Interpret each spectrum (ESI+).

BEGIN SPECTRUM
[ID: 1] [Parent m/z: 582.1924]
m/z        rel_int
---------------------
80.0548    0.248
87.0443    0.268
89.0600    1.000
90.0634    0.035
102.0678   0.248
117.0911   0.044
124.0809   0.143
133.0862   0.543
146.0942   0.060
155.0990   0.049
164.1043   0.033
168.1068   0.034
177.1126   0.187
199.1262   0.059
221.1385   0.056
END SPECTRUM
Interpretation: Fragments with one fitting formula: 133.0862 C6H13O3+, 89.0600 C4H9O2+, 87.0443 C4H7O2+. Often a marker: 133.0862 (polyethylene glycol unit), 89.0600 (polyethylene glycol unit); isomers are possible. Formula: undetermined. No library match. Observed at 7.4 min.

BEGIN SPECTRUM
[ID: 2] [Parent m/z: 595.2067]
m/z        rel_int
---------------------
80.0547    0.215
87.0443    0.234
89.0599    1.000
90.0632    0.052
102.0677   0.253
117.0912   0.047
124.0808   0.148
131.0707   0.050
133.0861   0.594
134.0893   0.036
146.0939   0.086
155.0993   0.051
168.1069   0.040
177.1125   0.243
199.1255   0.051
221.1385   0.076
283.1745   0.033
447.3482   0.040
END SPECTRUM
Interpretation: Fragments with one fitting formula: 133.0861 C6H13O3+, 89.0599 C4H9O2+, 87.0443 C4H7O2+. Often a marker: 133.0861 (polyethylene glycol unit), 89.0599 (polyethylene glycol unit); isomers are possible. Formula: undetermined. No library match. Observed at 7.4 min.

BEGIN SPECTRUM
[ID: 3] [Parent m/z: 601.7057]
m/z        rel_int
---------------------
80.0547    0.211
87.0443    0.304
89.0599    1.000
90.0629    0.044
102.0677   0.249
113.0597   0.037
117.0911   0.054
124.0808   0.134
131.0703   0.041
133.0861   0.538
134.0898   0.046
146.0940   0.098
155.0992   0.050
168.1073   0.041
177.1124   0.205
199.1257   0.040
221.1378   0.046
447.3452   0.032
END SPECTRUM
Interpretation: Fragments with one fitting formula: 133.0861 C6H13O3+, 117.0911 C6H13O2+, 89.0599 C4H9O2+, 87.0443 C4H7O2+. Often a marker: 133.0861 (polyethylene glycol unit), 89.0599 (polyethylene glycol unit); isomers are possible. Formula: undetermined. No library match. Observed at 7.4 min.

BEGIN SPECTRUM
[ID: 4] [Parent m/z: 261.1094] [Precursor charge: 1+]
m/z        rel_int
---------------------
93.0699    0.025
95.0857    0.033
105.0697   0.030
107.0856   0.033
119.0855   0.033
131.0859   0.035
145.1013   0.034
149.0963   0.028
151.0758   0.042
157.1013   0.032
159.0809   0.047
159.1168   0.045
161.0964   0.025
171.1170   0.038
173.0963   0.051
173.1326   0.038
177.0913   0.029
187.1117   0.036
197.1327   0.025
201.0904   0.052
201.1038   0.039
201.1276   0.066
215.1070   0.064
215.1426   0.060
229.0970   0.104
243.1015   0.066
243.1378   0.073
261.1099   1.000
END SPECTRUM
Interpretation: Ion C13H18NaO4+, likely [M+Na]+ of C13H18O4; structure open. Observed at 7.4 min.
Fragment ions: 93.0699 C7H9+; 95.0857 C7H11+; 105.0697 C8H9+; 107.0856 C8H11+; 119.0855 C9H11+; 131.0859 C10H11+; 145.1013 C11H13+; 149.0963 C10H13O+; 151.0758 C9H11O2+; 157.1013 C12H13+; 159.0809 C11H11O+; 159.1168 C12H15+; 161.0964 C11H13O+; 173.0963 C12H13O+ (loss of CH5NaO3); 177.0913 C11H13O2+ (loss of C2H5NaO2); 187.1117 C13H15O+ (loss of H3NaO3); 201.0904 C13H13O2+ (loss of H5NaO2); 261.1099 precursor

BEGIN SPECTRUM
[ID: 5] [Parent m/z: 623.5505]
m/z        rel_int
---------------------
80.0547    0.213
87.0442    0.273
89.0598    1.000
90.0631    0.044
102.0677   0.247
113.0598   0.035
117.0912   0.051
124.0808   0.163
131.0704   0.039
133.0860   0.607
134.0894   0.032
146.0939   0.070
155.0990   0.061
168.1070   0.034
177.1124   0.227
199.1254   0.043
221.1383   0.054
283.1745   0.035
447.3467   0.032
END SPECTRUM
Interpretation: Fragments with one fitting formula: 133.0860 C6H13O3+, 117.0912 C6H13O2+, 89.0598 C4H9O2+, 87.0442 C4H7O2+. Often a marker: 133.0860 (polyethylene glycol unit), 89.0598 (polyethylene glycol unit); isomers are possible. Formula: undetermined. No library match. Observed at 7.4 min.

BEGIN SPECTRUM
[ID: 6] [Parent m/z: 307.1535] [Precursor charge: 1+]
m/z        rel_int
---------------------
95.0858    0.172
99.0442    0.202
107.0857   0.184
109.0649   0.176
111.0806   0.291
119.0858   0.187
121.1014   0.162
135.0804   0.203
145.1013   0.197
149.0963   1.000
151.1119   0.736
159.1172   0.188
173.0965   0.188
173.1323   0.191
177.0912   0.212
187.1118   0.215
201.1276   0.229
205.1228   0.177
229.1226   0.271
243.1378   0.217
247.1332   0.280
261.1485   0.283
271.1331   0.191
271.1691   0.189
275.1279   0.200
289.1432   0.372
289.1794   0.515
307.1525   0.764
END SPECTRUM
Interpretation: Neutral losses: H2O to 289.1432, CH2O2 to 261.1485, C2H4O2 to 247.1332, CH2O2 + H2O to 243.1378. Fragments with one fitting formula: 173.1323 C13H17+, 159.1172 C12H15+, 151.1119 C10H15O+, 149.0963 C10H13O+, 145.1013 C11H13+, 135.0804 C9H11O+, 121.1014 C9H13+, 119.0858 C9H11+, 111.0806 C7H11O+, 109.0649 C7H9O+, 107.0857 C8H11+, 99.0442 C5H7O2+, 95.0858 C7H11+. Formula: undetermined. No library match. Observed at 7.5 min.

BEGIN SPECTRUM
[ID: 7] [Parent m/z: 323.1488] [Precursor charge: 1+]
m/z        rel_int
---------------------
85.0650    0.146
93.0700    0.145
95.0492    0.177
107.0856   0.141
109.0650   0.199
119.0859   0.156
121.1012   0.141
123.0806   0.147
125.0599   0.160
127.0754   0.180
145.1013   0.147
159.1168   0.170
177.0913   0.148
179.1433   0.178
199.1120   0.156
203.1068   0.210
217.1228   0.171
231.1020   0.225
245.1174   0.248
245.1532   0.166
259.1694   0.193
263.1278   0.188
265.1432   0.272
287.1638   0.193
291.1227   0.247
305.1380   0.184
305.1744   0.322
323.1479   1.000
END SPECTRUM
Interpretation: Composition C17H23O6+; not identified further. Observed at 7.6 min.
Fragment ions: 85.0650 C5H9O+; 93.0700 C7H9+; 95.0492 C6H7O+; 107.0856 C8H11+; 109.0650 C7H9O+; 119.0859 C9H11+; 121.1012 C9H13+; 123.0806 C8H11O+; 125.0599 C7H9O2+; 127.0754 C7H11O2+; 145.1013 C11H13+; 159.1168 C12H15+; 177.0913 C11H13O2+; 179.1433 C12H19O+; 199.1120 C14H15O+; 203.1068 C13H15O2+; 217.1228 C14H17O2+; 231.1020 C14H15O3+ (loss of C3H8O3); 245.1174 C15H17O3+ (loss of C2H6O3); 245.1532 C16H21O2+ (loss of CH2O4); 263.1278 C15H19O4+ (loss of C2H4O2); 265.1432 C15H21O4+ (loss of C2H2O2); 291.1227 C16H19O5+ (loss of CH4O); 305.1380 C17H21O5+ (loss of H2O); 323.1479 precursor

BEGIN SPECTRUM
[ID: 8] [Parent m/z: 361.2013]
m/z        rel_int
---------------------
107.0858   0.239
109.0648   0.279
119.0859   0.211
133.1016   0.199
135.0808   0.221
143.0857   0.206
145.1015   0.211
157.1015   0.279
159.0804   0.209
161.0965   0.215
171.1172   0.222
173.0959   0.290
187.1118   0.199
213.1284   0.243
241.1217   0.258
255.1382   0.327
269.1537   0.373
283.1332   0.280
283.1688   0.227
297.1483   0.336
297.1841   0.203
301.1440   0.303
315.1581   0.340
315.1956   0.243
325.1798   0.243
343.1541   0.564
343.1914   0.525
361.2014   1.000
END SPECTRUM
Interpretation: Composition C21H29O5+; not identified further. Observed at 7.7 min.
Fragment ions: 107.0858 C8H11+; 109.0648 C7H9O+; 119.0859 C9H11+; 133.1016 C10H13+; 135.0808 C9H11O+; 143.0857 C11H11+; 145.1015 C11H13+; 157.1015 C12H13+; 159.0804 C11H11O+; 161.0965 C11H13O+; 171.1172 C13H15+; 173.0959 C12H13O+; 187.1118 C13H15O+; 213.1284 C15H17O+; 241.1217 C16H17O2+; 255.1382 C17H19O2+; 269.1537 C18H21O2+ (loss of C3H8O3); 283.1332 C18H19O3+ (loss of C3H10O2); 283.1688 C19H23O2+ (loss of C2H6O3); 297.1483 C19H21O3+ (loss of C2H8O2); 301.1440 C18H21O4+ (loss of C3H8O); 315.1956 C20H27O3+ (loss of CH2O2); 325.1798 C21H25O3+ (loss of 2 H2O); 343.1914 C21H27O4+ (loss of H2O); 361.2014 precursor

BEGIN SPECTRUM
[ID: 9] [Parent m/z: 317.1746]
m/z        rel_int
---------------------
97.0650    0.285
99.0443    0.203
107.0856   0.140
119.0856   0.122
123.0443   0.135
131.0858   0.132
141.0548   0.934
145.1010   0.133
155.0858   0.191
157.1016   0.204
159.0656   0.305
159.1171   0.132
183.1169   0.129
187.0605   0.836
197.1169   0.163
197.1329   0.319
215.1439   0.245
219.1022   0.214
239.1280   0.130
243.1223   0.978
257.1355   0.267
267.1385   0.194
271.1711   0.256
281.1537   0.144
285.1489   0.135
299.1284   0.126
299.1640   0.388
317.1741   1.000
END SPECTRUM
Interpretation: Composition C19H25O4+; not identified further. Observed at 7.7 min.
Fragment ions: 97.0650 C6H9O+; 99.0443 C5H7O2+; 107.0856 C8H11+; 119.0856 C9H11+; 123.0443 C7H7O2+; 131.0858 C10H11+; 141.0548 C7H9O3+; 145.1010 C11H13+; 155.0858 C12H11+; 157.1016 C12H13+; 159.0656 C7H11O4+; 159.1171 C12H15+; 183.1169 C14H15+; 197.1169 C11H17O3+; 197.1329 C15H17+; 215.1439 C15H19O+; 219.1022 C13H15O3+ (loss of C6H10O); 239.1280 C13H19O4+ (loss of C6H6); 267.1385 C18H19O2+ (loss of CH6O2); 281.1537 C19H21O2+ (loss of 2 H2O); 285.1489 C18H21O3+ (loss of CH4O); 299.1640 C19H23O3+ (loss of H2O); 317.1741 precursor

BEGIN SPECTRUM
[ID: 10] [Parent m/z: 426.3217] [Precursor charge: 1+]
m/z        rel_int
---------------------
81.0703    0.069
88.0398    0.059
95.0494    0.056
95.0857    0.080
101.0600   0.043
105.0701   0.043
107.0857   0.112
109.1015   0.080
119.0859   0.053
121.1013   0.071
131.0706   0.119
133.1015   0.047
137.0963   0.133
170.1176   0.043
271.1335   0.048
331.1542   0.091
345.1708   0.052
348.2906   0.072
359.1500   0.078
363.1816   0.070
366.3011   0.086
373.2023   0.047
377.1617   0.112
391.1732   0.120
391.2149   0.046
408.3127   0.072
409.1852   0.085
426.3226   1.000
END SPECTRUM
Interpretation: Ion formula probably C24H44NO5+. Observed at 7.8 min.
Fragment ions: 81.0703 C6H9+; 88.0398 C3H6NO2+; 95.0494 C6H7O+; 95.0857 C7H11+; 101.0600 C5H9O2+; 105.0701 C8H9+; 107.0857 C8H11+; 109.1015 C8H13+; 119.0859 C9H11+; 121.1013 C9H13+; 131.0706 C6H11O3+; 133.1015 C10H13+; 137.0963 C9H13O+; 170.1176 C9H16NO2+; 348.2906 C22H38NO2+ (loss of C2H6O3); 366.3011 C22H40NO3+ (loss of C2H4O2); 408.3127 C24H42NO4+ (loss of H2O); 426.3226 precursor

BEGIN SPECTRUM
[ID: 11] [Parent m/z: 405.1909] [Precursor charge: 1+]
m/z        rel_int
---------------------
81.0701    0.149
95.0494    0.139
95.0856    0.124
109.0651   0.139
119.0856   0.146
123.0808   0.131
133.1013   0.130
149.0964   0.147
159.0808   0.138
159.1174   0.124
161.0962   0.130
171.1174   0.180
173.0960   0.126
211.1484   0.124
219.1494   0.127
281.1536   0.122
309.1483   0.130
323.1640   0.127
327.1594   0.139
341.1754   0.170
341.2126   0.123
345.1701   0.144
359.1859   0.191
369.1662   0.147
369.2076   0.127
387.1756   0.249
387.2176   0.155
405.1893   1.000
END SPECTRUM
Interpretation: Ion C22H29O7+, likely [M+H]+ of C22H28O7; structure open. Observed at 7.8 min.
Fragment ions: 81.0701 C6H9+; 95.0494 C6H7O+; 95.0856 C7H11+; 109.0651 C7H9O+; 119.0856 C9H11+; 123.0808 C8H11O+; 133.1013 C10H13+; 149.0964 C10H13O+; 159.0808 C11H11O+; 159.1174 C12H15+; 161.0962 C11H13O+; 171.1174 C13H15+; 173.0960 C12H13O+; 211.1484 C16H19+; 281.1536 C19H21O2+; 309.1483 C20H21O3+ (loss of C2H8O4); 323.1640 C21H23O3+ (loss of CH6O4); 327.1594 C20H23O4+ (loss of C2H6O3); 341.1754 C21H25O4+ (loss of CH2O2 + H2O); 345.1701 C20H25O5+ (loss of C2H4O2); 359.1859 C21H27O5+ (loss of CH2O2); 405.1893 precursor

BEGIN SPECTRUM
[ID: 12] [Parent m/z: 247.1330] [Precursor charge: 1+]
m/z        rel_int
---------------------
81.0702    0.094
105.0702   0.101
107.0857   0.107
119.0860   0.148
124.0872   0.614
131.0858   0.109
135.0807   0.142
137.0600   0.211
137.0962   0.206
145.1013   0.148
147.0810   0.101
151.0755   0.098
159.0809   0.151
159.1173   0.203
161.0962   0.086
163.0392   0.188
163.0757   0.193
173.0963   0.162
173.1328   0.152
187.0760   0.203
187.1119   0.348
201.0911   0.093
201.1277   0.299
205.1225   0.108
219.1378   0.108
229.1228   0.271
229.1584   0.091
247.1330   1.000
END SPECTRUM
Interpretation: Composition C15H19O3+; not identified further. Observed at 7.9 min.
Fragment ions: 81.0702 C6H9+; 105.0702 C8H9+; 107.0857 C8H11+; 119.0860 C9H11+; 131.0858 C10H11+; 135.0807 C9H11O+; 137.0600 C8H9O2+; 137.0962 C9H13O+; 145.1013 C11H13+; 147.0810 C10H11O+; 151.0755 C9H11O2+ (loss of C6H8O); 159.0809 C11H11O+ (loss of C4H8O2); 159.1173 C12H15+ (loss of C3H4O3); 161.0962 C11H13O+ (loss of C4H6O2); 163.0392 C9H7O3+ (loss of C6H12); 163.0757 C10H11O2+ (loss of C5H8O); 173.0963 C12H13O+ (loss of C3H6O2); 173.1328 C13H17+ (loss of C2H2O3); 187.0760 C12H11O2+ (loss of C3H8O); 187.1119 C13H15O+ (loss of C2H4O2); 201.0911 C13H13O2+ (loss of C2H6O); 201.1277 C14H17O+ (loss of CH2O2); 205.1225 C13H17O2+ (loss of C2H2O); 219.1378 C14H19O2+ (loss of CO); 229.1228 C15H17O2+ (loss of H2O); 247.1330 precursor

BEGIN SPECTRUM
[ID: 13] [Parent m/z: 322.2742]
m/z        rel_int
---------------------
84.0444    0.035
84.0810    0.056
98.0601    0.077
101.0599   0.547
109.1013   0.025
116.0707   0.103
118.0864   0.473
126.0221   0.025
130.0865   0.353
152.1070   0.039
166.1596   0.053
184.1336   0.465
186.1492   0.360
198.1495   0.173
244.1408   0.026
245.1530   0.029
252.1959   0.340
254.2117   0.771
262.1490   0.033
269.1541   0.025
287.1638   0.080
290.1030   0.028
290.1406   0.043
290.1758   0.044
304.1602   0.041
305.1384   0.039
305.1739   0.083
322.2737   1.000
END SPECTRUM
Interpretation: Ion C20H36NO2+, likely [M+H]+ of C20H35NO2; structure open. Observed at 8.0 min.
Fragment ions: 84.0444 C4H6NO+; 84.0810 C5H10N+; 98.0601 C5H8NO+; 101.0599 C5H9O2+; 116.0707 C5H10NO2+; 118.0864 C5H12NO2+; 130.0865 C6H12NO2+; 152.1070 C9H14NO+; 166.1596 C11H20N+; 184.1336 C10H18NO2+; 186.1492 C10H20NO2+; 198.1495 C11H20NO2+; 252.1959 C15H26NO2+ (loss of C5H10); 254.2117 C15H28NO2+ (loss of C5H8); 322.2737 precursor

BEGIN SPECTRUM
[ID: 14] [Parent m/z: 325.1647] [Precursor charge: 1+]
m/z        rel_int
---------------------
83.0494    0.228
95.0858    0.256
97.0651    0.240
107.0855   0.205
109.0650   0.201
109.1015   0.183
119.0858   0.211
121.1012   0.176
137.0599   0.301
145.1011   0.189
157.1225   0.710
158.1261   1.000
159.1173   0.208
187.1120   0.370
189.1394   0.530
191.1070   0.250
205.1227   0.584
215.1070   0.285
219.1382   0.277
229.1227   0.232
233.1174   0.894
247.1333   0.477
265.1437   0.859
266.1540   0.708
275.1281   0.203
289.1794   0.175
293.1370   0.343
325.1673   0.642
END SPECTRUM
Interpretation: Neutral losses: C2H4O2 to 265.1437, C6H12O6 to 145.1011. Fragments with one fitting formula: 159.1173 C12H15+, 157.1225 C9H17O2+, 145.1011 C11H13+, 121.1012 C9H13+, 119.0858 C9H11+, 109.1015 C8H13+, 109.0650 C7H9O+, 107.0855 C8H11+, 97.0651 C6H9O+, 95.0858 C7H11+, 83.0494 C5H7O+. Formula: undetermined. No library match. Observed at 8.0 min.

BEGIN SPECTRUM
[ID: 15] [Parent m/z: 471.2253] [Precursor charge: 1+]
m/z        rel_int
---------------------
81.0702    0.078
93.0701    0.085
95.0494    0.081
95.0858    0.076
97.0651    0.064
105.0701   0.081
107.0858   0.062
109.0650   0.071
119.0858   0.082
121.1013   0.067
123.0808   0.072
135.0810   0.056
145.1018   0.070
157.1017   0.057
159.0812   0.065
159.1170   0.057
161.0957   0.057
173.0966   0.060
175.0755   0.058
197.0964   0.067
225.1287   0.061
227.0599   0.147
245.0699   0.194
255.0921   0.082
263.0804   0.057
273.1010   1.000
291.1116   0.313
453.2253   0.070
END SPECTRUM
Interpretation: Fragments with one fitting formula: 159.1170 C12H15+, 157.1017 C12H13+, 145.1018 C11H13+, 135.0810 C9H11O+, 123.0808 C8H11O+, 121.1013 C9H13+, 119.0858 C9H11+, 109.0650 C7H9O+, 107.0858 C8H11+, 105.0701 C8H9+, 97.0651 C6H9O+, 95.0858 C7H11+, 95.0494 C6H7O+, 93.0701 C7H9+, 81.0702 C6H9+. Formula: undetermined. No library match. Observed at 8.0 min.

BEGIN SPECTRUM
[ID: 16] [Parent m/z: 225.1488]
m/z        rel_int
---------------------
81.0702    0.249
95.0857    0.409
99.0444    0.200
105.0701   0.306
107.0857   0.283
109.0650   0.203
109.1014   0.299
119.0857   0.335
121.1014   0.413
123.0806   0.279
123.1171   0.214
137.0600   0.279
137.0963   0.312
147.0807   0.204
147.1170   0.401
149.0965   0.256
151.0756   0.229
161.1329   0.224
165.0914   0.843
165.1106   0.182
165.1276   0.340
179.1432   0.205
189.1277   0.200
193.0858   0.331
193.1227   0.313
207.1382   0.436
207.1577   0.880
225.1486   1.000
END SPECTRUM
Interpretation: Ion C13H21O3+, likely [M+H]+ of C13H20O3; structure open. Observed at 8.1 min.
Fragment ions: 81.0702 C6H9+; 95.0857 C7H11+; 99.0444 C5H7O2+; 105.0701 C8H9+; 107.0857 C8H11+; 109.0650 C7H9O+; 109.1014 C8H13+; 119.0857 C9H11+; 121.1014 C9H13+; 123.0806 C8H11O+; 123.1171 C9H15+; 137.0600 C8H9O2+ (loss of C5H12O); 137.0963 C9H13O+ (loss of C4H8O2); 147.0807 C10H11O+ (loss of C3H10O2); 147.1170 C11H15+ (loss of C2H6O3); 149.0965 C10H13O+ (loss of C3H8O2); 151.0756 C9H11O2+ (loss of C4H10O); 161.1329 C12H17+ (loss of CH2O2 + H2O); 165.0914 C10H13O2+ (loss of C3H8O); 165.1276 C11H17O+ (loss of C2H4O2); 179.1432 C12H19O+ (loss of CH2O2); 189.1277 C13H17O+ (loss of 2 H2O); 193.1227 C12H17O2+ (loss of CH4O); 207.1382 C13H19O2+ (loss of H2O); 225.1486 precursor

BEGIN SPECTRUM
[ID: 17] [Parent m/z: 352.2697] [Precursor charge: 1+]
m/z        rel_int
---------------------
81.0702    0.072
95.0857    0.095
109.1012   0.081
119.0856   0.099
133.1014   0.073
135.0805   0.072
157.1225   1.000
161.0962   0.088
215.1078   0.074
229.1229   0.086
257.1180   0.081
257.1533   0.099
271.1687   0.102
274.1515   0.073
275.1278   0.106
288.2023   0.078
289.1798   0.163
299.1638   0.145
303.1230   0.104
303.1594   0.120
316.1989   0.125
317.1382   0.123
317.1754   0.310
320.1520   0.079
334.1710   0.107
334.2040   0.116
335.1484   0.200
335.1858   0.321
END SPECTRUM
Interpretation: Fragments with one fitting formula: 135.0805 C9H11O+, 133.1014 C10H13+, 119.0856 C9H11+, 109.1012 C8H13+, 95.0857 C7H11+, 81.0702 C6H9+. Formula: undetermined. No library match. Observed at 8.2 min.

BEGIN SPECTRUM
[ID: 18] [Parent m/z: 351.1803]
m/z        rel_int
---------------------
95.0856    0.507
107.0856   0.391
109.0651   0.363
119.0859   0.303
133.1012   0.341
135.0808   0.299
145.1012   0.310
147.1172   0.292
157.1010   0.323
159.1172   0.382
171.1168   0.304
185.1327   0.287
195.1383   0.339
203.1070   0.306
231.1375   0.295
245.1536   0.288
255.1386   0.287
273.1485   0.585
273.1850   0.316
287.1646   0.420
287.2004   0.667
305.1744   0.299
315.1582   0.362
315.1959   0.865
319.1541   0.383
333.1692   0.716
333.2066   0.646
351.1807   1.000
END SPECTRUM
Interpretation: Ion C19H27O6+, likely [M+H]+ of C19H26O6; structure open. Observed at 8.2 min.
Fragment ions: 95.0856 C7H11+; 107.0856 C8H11+; 109.0651 C7H9O+; 119.0859 C9H11+; 133.1012 C10H13+; 135.0808 C9H11O+; 145.1012 C11H13+; 147.1172 C11H15+; 157.1010 C12H13+; 159.1172 C12H15+; 171.1168 C13H15+; 185.1327 C14H17+; 195.1383 C12H19O2+; 203.1070 C13H15O2+; 231.1375 C15H19O2+; 245.1536 C16H21O2+; 255.1386 C17H19O2+ (loss of C2H8O4); 273.1485 C17H21O3+ (loss of C2H6O3); 273.1850 C18H25O2+ (loss of CH2O4); 287.1646 C18H23O3+ (loss of CH2O2 + H2O); 305.1744 C18H25O4+ (loss of CH2O2); 319.1541 C18H23O5+ (loss of CH4O); 333.1692 C19H25O5+ (loss of H2O); 351.1807 precursor

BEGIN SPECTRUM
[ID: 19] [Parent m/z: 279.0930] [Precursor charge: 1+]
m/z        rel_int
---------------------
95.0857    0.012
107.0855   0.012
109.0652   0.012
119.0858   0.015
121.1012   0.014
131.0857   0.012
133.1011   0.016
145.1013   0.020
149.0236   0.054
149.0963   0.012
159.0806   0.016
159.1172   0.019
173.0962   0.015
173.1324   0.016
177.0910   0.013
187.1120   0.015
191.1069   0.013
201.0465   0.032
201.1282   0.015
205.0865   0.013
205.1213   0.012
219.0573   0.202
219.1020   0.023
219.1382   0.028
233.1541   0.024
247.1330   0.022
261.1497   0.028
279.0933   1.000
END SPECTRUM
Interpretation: Composition C18H16OP+; not identified further. A better scan would help confirm this. Observed at 8.5 min.

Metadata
Source given for the study: environmental samples
Mass spectrometer: Q-Exactive
Preparation in this study: Dissolved organic matter extracts analysed by untargeted LC-MS/MS on a Q-Exactive instrument.
Material: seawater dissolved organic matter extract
Method: Q-Exactive LC-MS/MS
Dataset: DOM Scripps Pier - 02162016
